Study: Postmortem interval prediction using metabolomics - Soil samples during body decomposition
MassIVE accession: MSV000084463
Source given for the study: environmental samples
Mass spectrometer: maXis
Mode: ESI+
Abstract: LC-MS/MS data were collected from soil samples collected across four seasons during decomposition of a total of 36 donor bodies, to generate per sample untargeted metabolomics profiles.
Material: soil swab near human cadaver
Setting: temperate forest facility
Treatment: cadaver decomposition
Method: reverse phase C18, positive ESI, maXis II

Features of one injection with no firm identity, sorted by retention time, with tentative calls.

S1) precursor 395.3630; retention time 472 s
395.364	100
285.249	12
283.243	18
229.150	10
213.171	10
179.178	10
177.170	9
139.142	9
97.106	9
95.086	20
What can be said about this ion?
Ion formula probably C29H47+. This ion alone may not settle the call.

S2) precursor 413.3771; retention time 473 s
413.380	100	precursor
411.368	7
411.312	7
396.374	12
395.365	45	C29H47+ (H2O lost)
199.149	7	C15H19+
187.148	8	C14H19+
177.129	7	C12H17O+
163.145	7
105.070	7	C8H9+
Best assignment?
Ion formula probably C29H49O+.
Candidates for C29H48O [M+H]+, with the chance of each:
4,4-dimethyl-8,14-cholestadien-3beta-ol, CC(C)CCCC(C)C1CC=C2C3=C(CCC21C)C1(C)CCC(O)C(C)(C)C1CC3 (0.14)
C=C1C(=CC=C2CCCC3(C)C2CCC3C(C)CCCC(C)CC)CC(C)CC1O (0.06)
not listed (0.80)

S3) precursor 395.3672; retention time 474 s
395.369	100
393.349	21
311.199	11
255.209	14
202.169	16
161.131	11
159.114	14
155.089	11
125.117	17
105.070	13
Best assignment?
Ion formula probably C29H47+. This ion alone may not settle the call.

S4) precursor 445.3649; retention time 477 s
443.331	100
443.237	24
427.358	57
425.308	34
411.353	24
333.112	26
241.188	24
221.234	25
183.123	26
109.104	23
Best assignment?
Ion formula probably C29H49O3+. A better scan would help confirm this.

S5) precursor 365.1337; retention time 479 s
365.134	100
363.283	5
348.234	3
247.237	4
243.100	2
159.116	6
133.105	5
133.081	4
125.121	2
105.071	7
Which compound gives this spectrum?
Ion formula probably C20H22NaO5+. This ion alone may not settle the call.

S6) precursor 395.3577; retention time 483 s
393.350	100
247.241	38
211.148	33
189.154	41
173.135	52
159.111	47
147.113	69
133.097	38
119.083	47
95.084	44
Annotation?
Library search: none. No formula scored well.

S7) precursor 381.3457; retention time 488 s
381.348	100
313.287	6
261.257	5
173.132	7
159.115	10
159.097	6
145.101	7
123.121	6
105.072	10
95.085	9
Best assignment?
Ion formula probably C28H45+. A better scan would help confirm this.

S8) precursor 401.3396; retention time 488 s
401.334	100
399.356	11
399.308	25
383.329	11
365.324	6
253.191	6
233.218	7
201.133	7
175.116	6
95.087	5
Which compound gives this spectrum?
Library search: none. No formula scored well. Precursor loses H2O to 383.329. By mass alone: 95.087 C7H11+.

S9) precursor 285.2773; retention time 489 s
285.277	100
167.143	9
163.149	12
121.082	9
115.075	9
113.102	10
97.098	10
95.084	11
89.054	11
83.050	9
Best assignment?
Ion formula probably C18H37O2+. A better scan would help confirm this.

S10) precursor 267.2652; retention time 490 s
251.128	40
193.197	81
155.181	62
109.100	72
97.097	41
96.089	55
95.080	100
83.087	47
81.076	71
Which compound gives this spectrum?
Ion formula probably C18H35O+. A better scan would help confirm this.

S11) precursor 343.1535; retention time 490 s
341.191	18
324.302	13
324.190	12
271.109	11	C20H15O+ (H8O4 lost)
214.154	10
214.100	12
175.095	10	C8H15O4+
165.075	10	C6H13O5+
163.075	100	C10H11O2+
135.068	10
Annotation?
Ion formula probably C20H23O5+.
Candidates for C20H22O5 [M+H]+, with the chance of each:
Di(propylene glycol) dibenzoate, CC(COCC(C)OC(=O)c1ccccc1)OC(=O)c1ccccc1 (0.43)
not listed (0.57)

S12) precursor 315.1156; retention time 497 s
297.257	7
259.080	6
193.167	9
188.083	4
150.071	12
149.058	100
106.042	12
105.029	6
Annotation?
Ion formula probably C16H20NaO5+. A better scan would help confirm this.
Candidates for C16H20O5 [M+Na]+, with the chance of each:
2-[2-(2-prop-2-ynoxyethoxy)ethoxy]ethyl benzoate, C#CCOCCOCCOCCOC(=O)c1ccccc1 (0.29)
not listed (0.71)

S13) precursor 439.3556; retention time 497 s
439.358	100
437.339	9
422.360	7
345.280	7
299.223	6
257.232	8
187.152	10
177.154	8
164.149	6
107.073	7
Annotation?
Ion formula probably C30H47O2+. A better scan would help confirm this.

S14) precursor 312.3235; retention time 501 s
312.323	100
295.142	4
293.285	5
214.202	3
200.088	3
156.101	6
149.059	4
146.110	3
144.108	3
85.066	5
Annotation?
Ion formula probably C20H42NO+. A better scan would help confirm this.

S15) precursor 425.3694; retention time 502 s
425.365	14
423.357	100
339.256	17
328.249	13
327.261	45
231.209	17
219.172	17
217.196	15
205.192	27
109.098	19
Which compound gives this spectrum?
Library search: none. Formula candidates: C25H49N2O3+ (score 0.14, explains 70%).
